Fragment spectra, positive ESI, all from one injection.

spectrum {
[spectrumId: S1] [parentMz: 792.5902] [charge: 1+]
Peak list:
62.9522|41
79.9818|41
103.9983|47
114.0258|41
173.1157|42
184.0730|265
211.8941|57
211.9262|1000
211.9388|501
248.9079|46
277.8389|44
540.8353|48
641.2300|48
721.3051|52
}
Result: Ion formula probably C46H83NO7P+. A better scan would help confirm this. Much of the strong signal is not assigned to this ion. RT = 9.1 min

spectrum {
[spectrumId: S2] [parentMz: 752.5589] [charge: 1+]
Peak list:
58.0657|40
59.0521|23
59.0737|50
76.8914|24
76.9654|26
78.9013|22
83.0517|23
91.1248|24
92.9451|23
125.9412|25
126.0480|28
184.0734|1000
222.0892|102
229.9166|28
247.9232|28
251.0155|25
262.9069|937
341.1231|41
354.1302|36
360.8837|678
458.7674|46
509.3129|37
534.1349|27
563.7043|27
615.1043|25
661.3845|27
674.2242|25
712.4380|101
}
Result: Ion formula probably C43H79NO7P+. Much of the strong signal is not assigned to this ion. RT = 9.2 min

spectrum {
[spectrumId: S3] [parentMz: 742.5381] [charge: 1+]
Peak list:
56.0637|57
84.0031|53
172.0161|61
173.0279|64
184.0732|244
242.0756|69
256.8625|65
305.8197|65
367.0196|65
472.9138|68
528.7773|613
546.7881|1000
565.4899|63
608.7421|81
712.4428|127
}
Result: Ion formula probably C41H77NO8P+. A better scan would help confirm this. Much of the strong signal is not assigned to this ion. RT = 9.2 min

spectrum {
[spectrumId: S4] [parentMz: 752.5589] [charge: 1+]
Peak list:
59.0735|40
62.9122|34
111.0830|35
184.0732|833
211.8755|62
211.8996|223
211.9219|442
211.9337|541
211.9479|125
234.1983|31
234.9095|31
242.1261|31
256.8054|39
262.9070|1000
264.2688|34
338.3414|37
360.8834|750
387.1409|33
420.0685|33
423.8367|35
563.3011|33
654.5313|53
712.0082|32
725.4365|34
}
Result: Ion formula probably C43H79NO7P+. A better scan would help confirm this. Much of the strong signal is not assigned to this ion. RT = 9.2 min

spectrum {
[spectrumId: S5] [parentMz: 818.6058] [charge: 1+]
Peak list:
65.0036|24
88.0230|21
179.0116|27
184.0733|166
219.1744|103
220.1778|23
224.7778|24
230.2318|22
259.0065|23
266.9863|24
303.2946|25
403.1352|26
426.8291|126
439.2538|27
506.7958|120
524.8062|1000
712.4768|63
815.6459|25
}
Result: Ion formula probably C48H85NO7P+. The call may need more than this one scan. Much of the strong signal is not assigned to this ion. RT = 9.2 min

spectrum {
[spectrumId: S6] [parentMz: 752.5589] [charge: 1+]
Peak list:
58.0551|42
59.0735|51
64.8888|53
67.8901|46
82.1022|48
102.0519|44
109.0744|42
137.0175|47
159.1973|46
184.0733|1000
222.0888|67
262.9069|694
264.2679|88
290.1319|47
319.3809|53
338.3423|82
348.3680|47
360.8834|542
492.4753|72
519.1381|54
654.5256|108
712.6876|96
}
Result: Ion formula probably C43H79NO7P+. A better scan would help confirm this. Much of the strong signal is not assigned to this ion. RT = 9.3 min

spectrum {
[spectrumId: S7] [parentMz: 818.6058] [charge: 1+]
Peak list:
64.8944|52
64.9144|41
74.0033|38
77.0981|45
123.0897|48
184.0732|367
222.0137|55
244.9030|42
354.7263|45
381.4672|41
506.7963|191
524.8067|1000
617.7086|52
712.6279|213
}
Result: Ion formula probably C48H85NO7P+. The call may need more than this one scan. Much of the strong signal is not assigned to this ion. RT = 9.3 min

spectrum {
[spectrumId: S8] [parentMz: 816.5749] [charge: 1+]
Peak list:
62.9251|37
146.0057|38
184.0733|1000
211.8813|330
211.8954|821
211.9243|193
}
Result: Ion formula probably C44H83NO10P+. A better scan would help confirm this. Much of the strong signal is not assigned to this ion. RT = 9.3 min

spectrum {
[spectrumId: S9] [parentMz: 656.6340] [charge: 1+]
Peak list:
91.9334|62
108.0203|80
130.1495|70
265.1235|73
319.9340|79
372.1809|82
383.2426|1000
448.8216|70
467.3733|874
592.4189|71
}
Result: Likely inorganic or metal-containing ion. A better scan would help confirm this. RT = 9.3 min

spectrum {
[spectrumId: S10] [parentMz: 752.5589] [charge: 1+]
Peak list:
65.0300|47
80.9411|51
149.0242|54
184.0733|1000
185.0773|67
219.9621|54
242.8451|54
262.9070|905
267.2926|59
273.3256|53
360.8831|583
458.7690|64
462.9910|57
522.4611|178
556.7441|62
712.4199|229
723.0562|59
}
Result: Ion formula probably C43H79NO7P+. A better scan would help confirm this. Much of the strong signal is not assigned to this ion. RT = 9.4 min

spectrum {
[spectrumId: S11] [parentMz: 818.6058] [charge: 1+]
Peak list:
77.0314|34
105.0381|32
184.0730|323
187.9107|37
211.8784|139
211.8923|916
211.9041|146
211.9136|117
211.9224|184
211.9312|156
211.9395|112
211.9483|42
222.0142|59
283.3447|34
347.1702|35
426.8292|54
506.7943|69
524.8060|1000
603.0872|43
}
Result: Ion formula probably C48H85NO7P+. A better scan would help confirm this. Much of the strong signal is not assigned to this ion. RT = 9.4 min

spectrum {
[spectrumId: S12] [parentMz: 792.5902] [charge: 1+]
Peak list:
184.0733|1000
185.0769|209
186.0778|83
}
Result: C46H83NO7P+; most likely C46H82NO7P as [M+H]+. No structure assigned. RT = 9.4 min

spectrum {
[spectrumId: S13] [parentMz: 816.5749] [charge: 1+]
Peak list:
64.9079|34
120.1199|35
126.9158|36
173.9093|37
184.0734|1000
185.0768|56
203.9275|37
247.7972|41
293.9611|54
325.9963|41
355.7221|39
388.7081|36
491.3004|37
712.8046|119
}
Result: Probably PC 36:3;O2, C44H82NO10P, as [M+H]+. RT = 9.4 min

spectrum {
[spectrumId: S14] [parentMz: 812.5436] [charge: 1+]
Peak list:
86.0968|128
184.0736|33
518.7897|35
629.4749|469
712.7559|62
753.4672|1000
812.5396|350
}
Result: Ion formula probably C44H79NO10P+. The call may need more than this one scan. RT = 9.4 min

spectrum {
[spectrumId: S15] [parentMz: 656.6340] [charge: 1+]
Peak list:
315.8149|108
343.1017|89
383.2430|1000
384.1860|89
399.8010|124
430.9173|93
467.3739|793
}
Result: Likely inorganic or metal-containing ion. A better scan would help confirm this. RT = 9.4 min

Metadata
Organism or sample type: Saccharomyces cerevisiae
Instrument: Q Exactive
Sample: method: LC-MS PRM, Q Exactive HF, C18 reverse phase; material: yeast lipid extract spiked with target lipid standards
Title: MetaboLights MTBLS1376 - GNPS LipidCreator workbench to probe the lipidomic landscape - Targeted lipidomics analysis of S. cerevisiae to determine true and false identification
